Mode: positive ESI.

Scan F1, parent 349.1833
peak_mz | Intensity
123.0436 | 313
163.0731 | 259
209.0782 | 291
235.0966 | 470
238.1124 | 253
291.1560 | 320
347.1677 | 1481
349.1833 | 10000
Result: No confident formula. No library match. It comes off at 13.1 min.

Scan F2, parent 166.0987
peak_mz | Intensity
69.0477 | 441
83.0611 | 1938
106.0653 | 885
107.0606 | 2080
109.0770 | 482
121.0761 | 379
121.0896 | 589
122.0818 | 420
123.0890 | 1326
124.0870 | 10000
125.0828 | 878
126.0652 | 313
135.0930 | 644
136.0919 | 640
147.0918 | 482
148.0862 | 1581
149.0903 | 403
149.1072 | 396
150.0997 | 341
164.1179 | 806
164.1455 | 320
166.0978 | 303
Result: Ion C8H12N3O+, likely [M+H]+ of C8H11N3O; structure open. It comes off at 13.2 min.
Annotated peaks: 166.0978 C8H12N3O+ precursor | 148.0862 C8H10N3+ (loss of H2O) | 124.0870 C6H10N3+ (loss of C2H2O) | 109.0770 C6H9N2+ (loss of C2H3NO) | 107.0606 C6H7N2+ (loss of C2H5NO) | 106.0653 C7H8N+ (loss of CH4N2O) | 83.0611 C4H7N2+ (loss of C4H5NO)

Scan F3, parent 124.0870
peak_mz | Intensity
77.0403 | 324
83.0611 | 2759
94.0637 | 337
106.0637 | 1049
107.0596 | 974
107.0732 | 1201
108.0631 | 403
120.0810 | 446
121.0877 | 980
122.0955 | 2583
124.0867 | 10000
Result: Composition C6H10N3+; not identified further. It comes off at 13.2 min.

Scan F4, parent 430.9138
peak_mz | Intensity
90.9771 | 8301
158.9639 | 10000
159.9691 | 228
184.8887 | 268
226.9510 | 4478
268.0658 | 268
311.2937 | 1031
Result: Likely inorganic or metal-containing ion. It comes off at 13.2 min.

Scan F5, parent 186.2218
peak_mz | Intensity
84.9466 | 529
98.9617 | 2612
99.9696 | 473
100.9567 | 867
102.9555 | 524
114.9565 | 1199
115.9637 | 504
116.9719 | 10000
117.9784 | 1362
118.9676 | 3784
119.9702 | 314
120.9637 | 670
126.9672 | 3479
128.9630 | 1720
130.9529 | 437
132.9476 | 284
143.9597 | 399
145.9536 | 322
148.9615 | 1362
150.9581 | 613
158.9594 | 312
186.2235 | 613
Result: Tentative composition C12H28N+. The call may need more than this one scan. Much of the strong signal is not assigned to this ion. It comes off at 13.2 min.

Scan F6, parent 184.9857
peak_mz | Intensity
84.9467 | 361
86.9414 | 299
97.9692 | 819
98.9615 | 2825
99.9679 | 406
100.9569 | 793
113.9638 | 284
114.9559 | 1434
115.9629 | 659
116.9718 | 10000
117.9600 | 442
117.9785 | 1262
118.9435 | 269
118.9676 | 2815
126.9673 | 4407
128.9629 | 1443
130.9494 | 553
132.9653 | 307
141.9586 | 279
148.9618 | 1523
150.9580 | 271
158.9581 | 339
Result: Likely inorganic or metal-containing ion. It comes off at 13.2 min.

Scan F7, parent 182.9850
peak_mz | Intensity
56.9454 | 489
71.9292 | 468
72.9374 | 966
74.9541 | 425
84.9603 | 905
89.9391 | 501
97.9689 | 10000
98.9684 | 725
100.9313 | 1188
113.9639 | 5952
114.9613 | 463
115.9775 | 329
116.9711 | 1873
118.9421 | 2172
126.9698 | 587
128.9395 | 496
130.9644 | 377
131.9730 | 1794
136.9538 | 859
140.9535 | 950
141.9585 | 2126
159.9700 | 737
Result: Likely inorganic or metal-containing ion. It comes off at 13.4 min.

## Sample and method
Species: Homo sapiens
MS platform: maXis
Study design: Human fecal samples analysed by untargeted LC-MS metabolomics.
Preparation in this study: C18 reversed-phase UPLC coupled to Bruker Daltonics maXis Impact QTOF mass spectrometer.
Material: feces
Method: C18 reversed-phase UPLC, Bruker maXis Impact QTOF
Project: ONR - Human- QTOF
MassIVE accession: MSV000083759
